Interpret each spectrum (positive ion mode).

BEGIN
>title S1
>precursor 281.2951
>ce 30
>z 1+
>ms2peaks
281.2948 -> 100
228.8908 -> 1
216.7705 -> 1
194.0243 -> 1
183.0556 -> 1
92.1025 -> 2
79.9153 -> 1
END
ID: Ion formula probably C18H37N2+. Another ion of the same compound would help confirm this. Observed at 1.6 min.

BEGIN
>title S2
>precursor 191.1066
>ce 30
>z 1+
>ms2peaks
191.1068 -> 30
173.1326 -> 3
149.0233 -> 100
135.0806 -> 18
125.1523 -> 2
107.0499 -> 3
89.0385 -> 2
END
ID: Ion formula C12H15O2+; adduct and structure open. Another ion of the same compound would help confirm this. Much of the strong signal is not assigned to this ion. The spectrum may be mixed. Observed at 1.6 min.

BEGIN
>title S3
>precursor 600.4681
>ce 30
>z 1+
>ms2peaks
577.6273 -> 10
422.7420 -> 12
243.8210 -> 10
133.0858 -> 37 = C6H13O3+
92.1056 -> 31
92.0994 -> 18
89.0602 -> 100 = C4H9O2+
73.0656 -> 16 = C4H9O+
71.0861 -> 20 = C5H11+
57.0708 -> 12 = C4H9+
END
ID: Tentatively Polidocanol, CCCCCCCCCCCCOCCOCCOCCOCCOCCOCCOCCOCCOCCO or a related isomer (C30H62O10, [M+NH4]+). Likely class: Organooxygen compounds. Observed at 1.6 min.
Possible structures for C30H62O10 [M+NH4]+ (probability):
  Polidocanol, CCCCCCCCCCCCOCCOCCOCCOCCOCCOCCOCCOCCOCCO, p=69%
  CCCCCCCCCCCCC(O)COCCOCCOCCOCCOCCOCCOCCOCCO, p=3%
  not listed, p=28%

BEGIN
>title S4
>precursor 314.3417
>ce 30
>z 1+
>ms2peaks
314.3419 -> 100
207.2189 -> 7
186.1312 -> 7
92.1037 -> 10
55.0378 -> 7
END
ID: Ion formula C20H44NO+; adduct and structure open. This scan alone may not settle the call. Observed at 1.6 min.

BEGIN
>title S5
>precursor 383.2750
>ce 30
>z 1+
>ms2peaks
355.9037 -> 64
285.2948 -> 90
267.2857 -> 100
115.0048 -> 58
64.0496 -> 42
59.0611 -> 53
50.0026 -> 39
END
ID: Ion formula C18H41NO5P+; adduct and structure open. The selected precursor is its M+1 isotope peak. Observed at 1.6 min.

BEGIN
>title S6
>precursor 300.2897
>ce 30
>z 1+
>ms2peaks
282.2790 -> 100 = C18H36NO+
264.2695 -> 17 = C18H34N+
201.7791 -> 12
95.0866 -> 16 = C7H11+
92.1051 -> 27
56.0503 -> 15 = C3H6N+
END
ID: C18H38NO2+; most likely C18H37NO2 as [M+H]+. No structure assigned. Observed at 1.6 min.

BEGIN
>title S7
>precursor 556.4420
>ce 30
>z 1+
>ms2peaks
529.1518 -> 7
494.3277 -> 9
276.9376 -> 9
133.0858 -> 43 = C6H13O3+
111.1169 -> 7 = C8H15+
92.1013 -> 27
89.0602 -> 100 = C4H9O2+
85.1018 -> 12 = C6H13+
71.0863 -> 20 = C5H11+
57.0707 -> 18 = C4H9+
END
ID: Likely Octaethylene glycol monododecyl ether, CCCCCCCCCCCCOCCOCCOCCOCCOCCOCCOCCOCCO or a close isomer (C28H58O9, [M+NH4]+). Likely class: Organooxygen compounds. Observed at 1.6 min.
Possible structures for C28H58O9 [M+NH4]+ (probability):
  Octaethylene glycol monododecyl ether, CCCCCCCCCCCCOCCOCCOCCOCCOCCOCCOCCOCCO, p=72%
  not listed, p=28%

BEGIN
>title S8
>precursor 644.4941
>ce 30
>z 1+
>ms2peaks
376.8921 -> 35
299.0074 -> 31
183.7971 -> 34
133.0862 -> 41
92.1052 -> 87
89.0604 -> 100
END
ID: C32H70NO11+; most likely C32H66O11 as [M+NH4]+. No structure assigned. Observed at 1.6 min.

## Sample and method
Species: Homo sapiens
MS platform: Thermo Q Exactive Orbitrap
Study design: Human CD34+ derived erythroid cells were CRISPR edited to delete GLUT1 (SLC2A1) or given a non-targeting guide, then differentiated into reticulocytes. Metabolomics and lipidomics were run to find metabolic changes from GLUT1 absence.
Material: cultured CD34+-derived reticulocytes
Method: lipidomics, positive mode
Extract: MeOH:MeCN:H2O (5:3:2)
Study: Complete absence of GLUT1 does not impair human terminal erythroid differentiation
